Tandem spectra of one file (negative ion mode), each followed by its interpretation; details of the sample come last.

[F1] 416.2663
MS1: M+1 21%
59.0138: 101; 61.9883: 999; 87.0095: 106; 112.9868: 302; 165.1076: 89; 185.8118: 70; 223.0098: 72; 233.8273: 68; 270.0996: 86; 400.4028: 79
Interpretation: By mass alone: 87.0095 C3H3O3-, 59.0138 C2H3O2-. tR 5.3 min. Collision energy 30.

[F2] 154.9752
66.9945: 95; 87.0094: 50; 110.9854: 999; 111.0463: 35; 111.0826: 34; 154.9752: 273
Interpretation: Candidate ion formulas, none certain: C3H4ClO5- (60% of fragment height). Precursor loses CO2 to 110.9854. tR 5.4 min. Collision energy 30.

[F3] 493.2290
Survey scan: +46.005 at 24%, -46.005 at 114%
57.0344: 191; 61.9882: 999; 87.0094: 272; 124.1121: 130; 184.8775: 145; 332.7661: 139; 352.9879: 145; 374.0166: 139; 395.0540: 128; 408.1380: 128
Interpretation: By mass alone: 87.0094 C3H3O3-, 57.0344 C3H5O-. tR 5.5 min. Collision energy 30.

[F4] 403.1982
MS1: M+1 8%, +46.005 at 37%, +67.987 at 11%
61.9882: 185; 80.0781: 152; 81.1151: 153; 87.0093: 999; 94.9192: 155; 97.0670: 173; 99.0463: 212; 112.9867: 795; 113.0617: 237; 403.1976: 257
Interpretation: Tentative composition C19H31O9-. This spectrum alone may not be enough to confirm it. tR 5.6 min. Collision energy 30.

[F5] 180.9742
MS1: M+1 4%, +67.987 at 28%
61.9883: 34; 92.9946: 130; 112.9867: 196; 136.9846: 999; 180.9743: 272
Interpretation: Reads as inorganic or metal-containing ion. Estimated probability 0.80. tR 5.7 min. Collision energy 30.

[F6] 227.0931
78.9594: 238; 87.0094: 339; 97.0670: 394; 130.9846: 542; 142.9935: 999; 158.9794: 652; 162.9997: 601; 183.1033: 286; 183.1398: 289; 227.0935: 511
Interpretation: Tentative composition C11H15O5-. This ion alone may not settle the call. Some main peaks are unassigned, so the spectrum may be mixed. The spectrum may be mixed. tR 5.8 min. Collision energy 30.

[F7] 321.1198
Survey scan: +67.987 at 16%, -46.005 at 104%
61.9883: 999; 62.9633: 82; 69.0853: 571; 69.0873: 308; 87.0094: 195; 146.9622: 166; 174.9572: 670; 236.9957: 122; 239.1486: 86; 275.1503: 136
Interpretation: Tentative composition C13H21O9-. This ion alone may not settle the call. Some main peaks are unassigned, so the spectrum may be mixed. tR 5.9 min. Collision energy 30.

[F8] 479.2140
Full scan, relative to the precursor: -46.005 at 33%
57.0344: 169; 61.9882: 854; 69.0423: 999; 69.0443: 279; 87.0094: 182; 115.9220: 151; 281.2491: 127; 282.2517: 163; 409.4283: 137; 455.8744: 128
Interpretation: By mass alone: 87.0094 C3H3O3-, 57.0344 C3H5O-. tR 5.9 min. Collision energy 30.

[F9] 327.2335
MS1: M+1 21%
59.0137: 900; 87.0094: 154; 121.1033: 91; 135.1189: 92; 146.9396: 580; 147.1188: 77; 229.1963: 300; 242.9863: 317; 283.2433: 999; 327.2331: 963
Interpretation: Tentatively the lipid FA 22:6 (C22H32O2, [M-H]-). Estimated probability 0.62. tR 6.0 min. Collision energy 30.
Assigned peaks: 327.2331 C22H31O2- (precursor); 283.2433 C21H31- loss of CO2; 229.1963 C17H25- loss of C5H6O2; 147.1188 C11H15-; 135.1189 C10H15-; 121.1033 C9H13-; 59.0137 C2H3O2-

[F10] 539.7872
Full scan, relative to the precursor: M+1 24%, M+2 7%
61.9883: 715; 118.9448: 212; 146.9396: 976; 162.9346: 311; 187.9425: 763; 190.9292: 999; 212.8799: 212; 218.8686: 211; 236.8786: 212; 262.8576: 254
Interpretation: Reads as inorganic or metal-containing ion. Estimated probability 0.80. tR 6.0 min. Collision energy 30.

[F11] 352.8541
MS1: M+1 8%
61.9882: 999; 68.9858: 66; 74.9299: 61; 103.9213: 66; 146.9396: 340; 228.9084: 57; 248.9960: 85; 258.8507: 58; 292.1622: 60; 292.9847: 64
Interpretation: Reads as inorganic or metal-containing ion. Estimated probability 0.65. tR 6.0 min. Collision energy 30.

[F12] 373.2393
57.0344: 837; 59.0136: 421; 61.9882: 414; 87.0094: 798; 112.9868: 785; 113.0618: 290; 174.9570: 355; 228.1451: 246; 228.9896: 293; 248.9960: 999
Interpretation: Tentative composition C23H33O4-. This scan alone may not settle the call. The spectrum may be mixed. tR 6.0 min. Collision energy 30.

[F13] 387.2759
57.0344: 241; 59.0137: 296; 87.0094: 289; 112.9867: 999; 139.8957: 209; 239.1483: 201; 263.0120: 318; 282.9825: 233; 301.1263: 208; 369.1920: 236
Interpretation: By mass alone: 87.0094 C3H3O3-, 59.0137 C2H3O2-, 57.0344 C3H5O-. The spectrum may be mixed. tR 6.0 min. Collision energy 30.

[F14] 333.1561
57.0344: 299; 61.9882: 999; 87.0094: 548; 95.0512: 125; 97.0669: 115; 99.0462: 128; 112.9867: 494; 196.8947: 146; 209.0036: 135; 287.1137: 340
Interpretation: Tentative composition C15H25O8-. This spectrum alone may not be enough to confirm it. The spectrum may be mixed. tR 6.1 min. Collision energy 30.

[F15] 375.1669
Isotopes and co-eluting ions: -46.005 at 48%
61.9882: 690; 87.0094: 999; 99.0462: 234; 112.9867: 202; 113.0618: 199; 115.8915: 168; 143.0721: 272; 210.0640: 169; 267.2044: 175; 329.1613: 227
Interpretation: Candidate ion formulas, none certain: C18H23N4O5- (52% of fragment height). Precursor loses CH2O2 to 329.1613. By mass alone: 143.0721 C7H11O3-, 87.0094 C3H3O3-. tR 6.2 min. Collision energy 30.

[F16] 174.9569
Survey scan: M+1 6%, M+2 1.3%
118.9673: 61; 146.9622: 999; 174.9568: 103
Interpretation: Reads as inorganic or metal-containing ion. Estimated probability 0.80. tR 6.3 min. Collision energy 30.

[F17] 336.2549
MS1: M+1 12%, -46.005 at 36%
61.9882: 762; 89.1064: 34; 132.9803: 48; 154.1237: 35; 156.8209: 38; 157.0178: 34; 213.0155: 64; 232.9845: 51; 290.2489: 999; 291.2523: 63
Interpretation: Candidate ion formulas, none certain: C20H34NO3- (57% of fragment height). Precursor loses CH2O2 to 290.2489. tR 6.5 min. Collision energy 30.

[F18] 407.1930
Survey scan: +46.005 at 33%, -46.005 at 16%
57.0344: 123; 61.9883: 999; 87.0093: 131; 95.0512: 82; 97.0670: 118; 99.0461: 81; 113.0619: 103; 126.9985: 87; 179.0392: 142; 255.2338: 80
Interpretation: By mass alone: 87.0093 C3H3O3-, 57.0344 C3H5O-. tR 6.6 min. Collision energy 30.

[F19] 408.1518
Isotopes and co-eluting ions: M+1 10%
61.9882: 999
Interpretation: Candidate ion formulas, none certain: C16H26NO11- (61% of fragment height). tR 6.6 min. Collision energy 30.

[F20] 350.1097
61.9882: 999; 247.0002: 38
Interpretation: Candidate ion formulas, none certain: C14H24NO5S2- (49% of fragment height); C13H20NO10- (37% of fragment height). tR 6.7 min. Collision energy 30.

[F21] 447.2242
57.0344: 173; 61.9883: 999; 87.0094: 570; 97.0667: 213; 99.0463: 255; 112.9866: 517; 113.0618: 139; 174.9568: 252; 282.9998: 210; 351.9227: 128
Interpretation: By mass alone: 97.0667 C6H9O-, 87.0094 C3H3O3-, 57.0344 C3H5O-. The spectrum may be mixed. tR 6.7 min. Collision energy 30.

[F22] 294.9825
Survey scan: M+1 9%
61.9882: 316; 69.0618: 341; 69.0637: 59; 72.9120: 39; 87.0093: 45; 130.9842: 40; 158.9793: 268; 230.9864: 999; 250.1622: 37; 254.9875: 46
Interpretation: Reads as inorganic or metal-containing ion. Estimated probability 0.80. tR 6.7 min. Collision energy 30.

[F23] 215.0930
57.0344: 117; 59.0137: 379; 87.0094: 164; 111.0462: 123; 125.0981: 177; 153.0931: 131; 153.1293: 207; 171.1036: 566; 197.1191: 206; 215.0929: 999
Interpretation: Tentative composition C10H15O5-. Estimated probability 0.84. The spectrum may be mixed. tR 6.7 min. Collision energy 30.
Assigned peaks: 215.0929 C10H15O5- (precursor); 171.1036 C9H15O3- loss of CO2; 153.0931 C9H13O2- loss of CH2O3; 125.0981 C8H13O- loss of C2H2O4; 111.0462 C6H7O2-; 87.0094 C3H3O3-; 59.0137 C2H3O2-; 57.0344 C3H5O-

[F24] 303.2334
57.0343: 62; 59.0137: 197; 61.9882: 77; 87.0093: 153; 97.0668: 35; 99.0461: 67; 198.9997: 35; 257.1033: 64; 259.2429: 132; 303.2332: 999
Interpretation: Tentative composition C20H31O2-. This ion alone may not settle the call. Estimated probability 0.80. The spectrum may be mixed. tR 6.7 min. Collision energy 30.
Assigned peaks: 303.2332 C20H31O2- (precursor); 259.2429 C19H31- loss of CO2; 99.0461 C5H7O2-; 97.0668 C6H9O-; 59.0137 C2H3O2-; 57.0343 C3H5O-

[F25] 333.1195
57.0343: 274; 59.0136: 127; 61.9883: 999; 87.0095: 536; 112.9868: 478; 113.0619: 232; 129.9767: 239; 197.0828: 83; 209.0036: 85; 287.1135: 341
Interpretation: Tentative composition C14H21O9-. This ion alone may not settle the call. The spectrum may be mixed. tR 6.7 min. Collision energy 30.

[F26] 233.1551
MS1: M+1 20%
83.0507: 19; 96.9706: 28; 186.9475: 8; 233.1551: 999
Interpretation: Tentative composition C15H21O2-. tR 6.8 min. Collision energy 30.

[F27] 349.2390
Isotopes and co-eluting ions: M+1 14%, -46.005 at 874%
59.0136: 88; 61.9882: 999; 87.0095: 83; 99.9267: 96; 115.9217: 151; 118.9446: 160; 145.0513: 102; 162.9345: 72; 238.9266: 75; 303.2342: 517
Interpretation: Ion formula C21H33O4-; adduct and structure open. Some main peaks are unassigned, so the spectrum may be mixed. tR 6.8 min. Collision energy 30.

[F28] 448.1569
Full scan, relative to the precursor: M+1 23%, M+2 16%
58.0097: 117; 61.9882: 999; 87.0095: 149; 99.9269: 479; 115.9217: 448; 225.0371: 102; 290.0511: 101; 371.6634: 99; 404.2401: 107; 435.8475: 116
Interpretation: By mass alone: 87.0095 C3H3O3-. tR 6.8 min. Collision energy 30.

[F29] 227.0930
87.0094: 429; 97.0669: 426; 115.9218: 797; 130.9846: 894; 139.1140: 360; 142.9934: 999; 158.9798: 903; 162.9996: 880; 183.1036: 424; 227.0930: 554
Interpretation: Tentative composition C11H15O5-. This ion alone may not settle the call. The spectrum may be mixed. tR 7.1 min. Collision energy 30.

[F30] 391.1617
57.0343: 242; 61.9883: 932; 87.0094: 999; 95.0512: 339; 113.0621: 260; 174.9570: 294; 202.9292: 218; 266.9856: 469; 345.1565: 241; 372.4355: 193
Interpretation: By mass alone: 87.0094 C3H3O3-, 57.0343 C3H5O-. The spectrum may be mixed. tR 7.2 min. Collision energy 30.

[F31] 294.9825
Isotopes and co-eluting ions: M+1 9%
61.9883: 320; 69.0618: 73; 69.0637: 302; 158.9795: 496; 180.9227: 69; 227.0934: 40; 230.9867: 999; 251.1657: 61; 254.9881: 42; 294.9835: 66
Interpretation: Reads as inorganic or metal-containing ion. Estimated probability 0.80. tR 7.3 min. Collision energy 30.

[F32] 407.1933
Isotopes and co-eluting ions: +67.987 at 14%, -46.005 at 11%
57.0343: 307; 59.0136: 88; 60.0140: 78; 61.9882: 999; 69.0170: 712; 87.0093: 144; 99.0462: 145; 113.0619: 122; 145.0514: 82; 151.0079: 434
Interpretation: By mass alone: 87.0093 C3H3O3-, 59.0136 C2H3O2-, 57.0343 C3H5O-. tR 7.3 min. Collision energy 30.

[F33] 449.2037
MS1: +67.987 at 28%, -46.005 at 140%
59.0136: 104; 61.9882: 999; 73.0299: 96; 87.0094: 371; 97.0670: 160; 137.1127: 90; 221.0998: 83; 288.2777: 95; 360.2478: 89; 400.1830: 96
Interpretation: By mass alone: 87.0094 C3H3O3-, 73.0299 C3H5O2-, 59.0136 C2H3O2-. tR 7.4 min. Collision energy 30.

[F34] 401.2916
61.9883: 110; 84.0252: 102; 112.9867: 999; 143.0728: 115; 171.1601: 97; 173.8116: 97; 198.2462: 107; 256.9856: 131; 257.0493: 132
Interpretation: Tentative composition C22H41O6-. This scan alone may not settle the call. The spectrum may be mixed. tR 7.4 min. Collision energy 30.

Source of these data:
Sample origin: Homo sapiens
Instrument: Thermo Q Exactive Orbitrap
Strain: MiaPaCa-2
Extract: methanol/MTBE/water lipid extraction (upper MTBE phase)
Material: pancreatic cancer cells
Sample: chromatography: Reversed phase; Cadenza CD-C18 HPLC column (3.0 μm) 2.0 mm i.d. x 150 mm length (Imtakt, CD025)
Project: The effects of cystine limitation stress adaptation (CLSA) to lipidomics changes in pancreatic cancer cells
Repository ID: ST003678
